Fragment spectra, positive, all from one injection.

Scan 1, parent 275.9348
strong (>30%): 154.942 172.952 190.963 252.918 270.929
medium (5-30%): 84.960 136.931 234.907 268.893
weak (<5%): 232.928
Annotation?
Likely inorganic or metal-containing ion. Retention time: 0.3 min.

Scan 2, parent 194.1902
strong (>30%): 152.143 [C10H18N+] 194.190 [C13H24N+ precursor]
medium (5-30%): 112.112 [C7H14N+] 114.128 [C7H16N+] 135.044
weak (<5%): 83.086 [C6H11+] 153.147
Best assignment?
Tentative composition C13H24N+. Retention time: 2.3 min.

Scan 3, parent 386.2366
strong (>30%): 103.076 [C5H11O2+]
medium (5-30%): 89.060 [C4H9O2+] 104.079 117.091 [C6H13O2+] 133.086 147.101 [C7H15O3+]
weak (<5%): 87.044 [C4H7O2+]
Annotation?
Tentative composition C16H36NO9+. Retention time: 2.9 min.
Chance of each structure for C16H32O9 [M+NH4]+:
  COCCOCCOCCOCCOCCOCCOCCC(=O)O 0.19
  COCCOCCOCCOCCOCCOCCOCC(=O)OC 0.09
  COCCOCCOCCOCCOCCOCCOCCOC=O 0.03
  not listed 0.69

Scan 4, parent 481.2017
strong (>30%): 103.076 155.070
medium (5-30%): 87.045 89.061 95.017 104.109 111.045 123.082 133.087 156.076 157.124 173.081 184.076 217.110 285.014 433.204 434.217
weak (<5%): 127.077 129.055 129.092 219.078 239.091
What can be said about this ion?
By mass alone: 104.109 C5H14NO+, 89.061 C4H9O2+, 87.045 C4H7O2+. Retention time: 5.7 min.

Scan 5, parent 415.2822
strong (>30%): 415.281 [C24H40NaO4+ precursor]
medium (5-30%): 119.086 [C9H11+] 155.070 173.081 217.107
weak (<5%): 83.050 [C5H7O+] 89.060 101.061 [C5H9O2+] 103.076 [C5H11O2+] 111.045 [C6H7O2+] 120.090 129.056 [C6H9O3+] 133.087 147.104 [C7H15O3+] 151.087 183.104 [C10H15O3+] 227.131 [C12H19O4+] 345.154 373.189
What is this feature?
Tentative composition C24H40NaO4+. This scan alone may not settle the call. Retention time: 8.1 min.

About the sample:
Organism or sample type: Homo sapiens
Acquired on: Q Exactive
Study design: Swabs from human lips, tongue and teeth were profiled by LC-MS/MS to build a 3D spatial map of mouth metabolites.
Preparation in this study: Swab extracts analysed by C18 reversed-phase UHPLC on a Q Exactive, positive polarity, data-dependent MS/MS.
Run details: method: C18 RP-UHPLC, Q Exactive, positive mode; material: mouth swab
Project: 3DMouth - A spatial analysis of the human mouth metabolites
Keywords: Human, Swab, Mouth, Teeth
